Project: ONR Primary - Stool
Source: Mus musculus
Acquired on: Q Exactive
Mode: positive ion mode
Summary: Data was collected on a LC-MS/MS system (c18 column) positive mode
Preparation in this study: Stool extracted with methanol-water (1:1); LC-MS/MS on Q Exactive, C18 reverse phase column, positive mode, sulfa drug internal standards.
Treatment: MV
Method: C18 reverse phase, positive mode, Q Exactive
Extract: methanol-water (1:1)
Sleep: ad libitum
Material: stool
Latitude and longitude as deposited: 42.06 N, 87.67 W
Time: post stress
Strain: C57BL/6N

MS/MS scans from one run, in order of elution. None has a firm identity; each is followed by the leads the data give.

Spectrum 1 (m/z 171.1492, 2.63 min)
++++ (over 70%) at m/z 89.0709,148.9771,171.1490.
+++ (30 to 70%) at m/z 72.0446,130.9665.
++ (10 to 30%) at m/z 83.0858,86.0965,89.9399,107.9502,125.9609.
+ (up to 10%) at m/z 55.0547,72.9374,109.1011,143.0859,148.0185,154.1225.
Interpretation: Best ion formula, uncertain: C9H19N2O+.

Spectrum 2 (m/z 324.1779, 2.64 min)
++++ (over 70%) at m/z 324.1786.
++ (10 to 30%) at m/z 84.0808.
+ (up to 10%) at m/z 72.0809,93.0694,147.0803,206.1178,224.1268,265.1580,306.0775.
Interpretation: Best ion formula, uncertain: C15H27NNaO5+. This scan alone may not settle the call.
Assigned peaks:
324.1786 C15H27NNaO5+ precursor
206.1178 C12H16NO2+
147.0803 C10H11O+
93.0694 C7H9+
84.0808 C5H10N+
72.0809 C4H10N+

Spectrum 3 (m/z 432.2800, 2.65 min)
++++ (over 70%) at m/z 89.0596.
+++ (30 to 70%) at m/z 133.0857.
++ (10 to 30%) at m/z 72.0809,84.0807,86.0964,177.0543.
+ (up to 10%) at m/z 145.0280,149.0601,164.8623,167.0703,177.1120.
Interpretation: Likely Nonaethylene glycol, OCCOCCOCCOCCOCCOCCOCCOCCOCCO (C18H38O10, [M+NH4]+). Likely class: Organooxygen compounds.
Assigned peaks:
177.1120 C8H17O4+ (*CCOCCOCCOCCO)
177.0543 C10H9O3+
167.0703 C9H11O3+
149.0601 C9H9O2+
145.0280 C9H5O2+
133.0857 C6H13O3+ (*CCOCCOCCO)
89.0596 C4H9O2+ (*CCOCCO)
Ranked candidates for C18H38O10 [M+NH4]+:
0.83 Nonaethylene glycol, OCCOCCOCCOCCOCCOCCOCCOCCOCCO
0.17 something else

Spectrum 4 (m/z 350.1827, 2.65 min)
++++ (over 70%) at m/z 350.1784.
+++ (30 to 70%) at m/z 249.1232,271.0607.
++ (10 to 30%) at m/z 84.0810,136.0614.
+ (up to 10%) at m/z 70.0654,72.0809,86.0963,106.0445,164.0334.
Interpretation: By mass alone: 86.0963 C5H12N+, 84.0810 C5H10N+, 72.0809 C4H10N+, 70.0654 C4H8N+. Often a marker: 84.0810 (lysine or pipecolate immonium); isomers are possible.

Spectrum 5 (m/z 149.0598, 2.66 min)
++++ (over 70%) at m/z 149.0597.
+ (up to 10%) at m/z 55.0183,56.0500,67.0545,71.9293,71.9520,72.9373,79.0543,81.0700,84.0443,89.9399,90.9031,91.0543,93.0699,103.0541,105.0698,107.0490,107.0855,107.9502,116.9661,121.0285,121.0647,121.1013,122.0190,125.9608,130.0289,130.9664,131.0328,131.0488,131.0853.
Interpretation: Best ion formula, uncertain: C9H9O2+.
Assigned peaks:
149.0597 C9H9O2+ precursor
131.0488 C9H7O+ (loss of H2O)
121.0647 C8H9O+ (loss of CO)
121.0285 C7H5O2+ (loss of C2H4)
107.0490 C7H7O+ (loss of C2H2O)
105.0698 C8H9+ (loss of CO2)
103.0541 C8H7+ (loss of CH2O2)
93.0699 C7H9+ (loss of C2O2)
91.0543 C7H7+ (loss of C2H2O2)
79.0543 C6H7+ (loss of C3H2O2)
67.0545 C5H7+ (loss of C4H2O2)
55.0183 C3H3O+ (loss of C6H6O)

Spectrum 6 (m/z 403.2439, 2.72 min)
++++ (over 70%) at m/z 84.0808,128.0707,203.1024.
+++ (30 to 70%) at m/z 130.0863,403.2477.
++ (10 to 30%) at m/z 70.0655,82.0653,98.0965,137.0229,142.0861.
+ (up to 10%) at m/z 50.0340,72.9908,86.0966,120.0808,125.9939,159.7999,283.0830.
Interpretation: Ranked ion formulas (unconfirmed): C19H35N2O7+ (85% of fragment height). The first would be C19H34N2O7 as [M+H]+. Assuming C19H35N2O7+: peaks explained: 203.1024 C8H15N2O4+, 142.0861 C7H12NO2+, 137.0229 C7H5O3+, 130.0863 C6H12NO2+, 128.0707 C6H10NO2+, 120.0808 C8H10N+, 98.0965 C6H12N+, 86.0966 C5H12N+, 84.0808 C5H10N+, 82.0653 C5H8N+, 70.0655 C4H8N+.

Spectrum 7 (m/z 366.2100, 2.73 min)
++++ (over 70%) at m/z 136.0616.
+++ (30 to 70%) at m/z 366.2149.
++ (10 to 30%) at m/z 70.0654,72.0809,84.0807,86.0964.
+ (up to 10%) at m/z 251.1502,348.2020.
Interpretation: By mass alone: 136.0616 C5H6N5+, 86.0964 C5H12N+, 84.0807 C5H10N+, 72.0809 C4H10N+, 70.0654 C4H8N+. Often a marker: 136.0616 (protonated adenine); isomers are possible.

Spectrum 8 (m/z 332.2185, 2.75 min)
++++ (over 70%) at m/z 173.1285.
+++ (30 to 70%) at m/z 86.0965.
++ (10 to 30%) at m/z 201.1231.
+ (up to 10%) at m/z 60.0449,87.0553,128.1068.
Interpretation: [M+H]+ of C15H29N3O5; a weak lead is Ser-Ile-Leu, CCC(C)C(NC(=O)C(N)CO)C(=O)NC(CC(C)C)C(=O)O or something close to it. Likely class: Carboxylic acids and derivatives.
Assigned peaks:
201.1231 C9H17N2O3+
173.1285 C8H17N2O2+
128.1068 C7H14NO+
87.0553 C3H7N2O+
86.0965 C5H12N+
60.0449 C2H6NO+
Ranked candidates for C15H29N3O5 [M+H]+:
0.16 Ser-Ile-Ile, CCC(C)C(NC(=O)C(NC(=O)C(N)CO)C(C)CC)C(=O)O
0.10 Ser-Ile-Leu, CCC(C)C(NC(=O)C(N)CO)C(=O)NC(CC(C)C)C(=O)O
0.04 Ser-Leu-Leu, CC(C)CC(NC(=O)C(CC(C)C)NC(=O)C(N)CO)C(=O)O
0.04 Ser-Leu-Ile, CCC(C)C(NC(=O)C(CC(C)C)NC(=O)C(N)CO)C(=O)O
0.66 something else
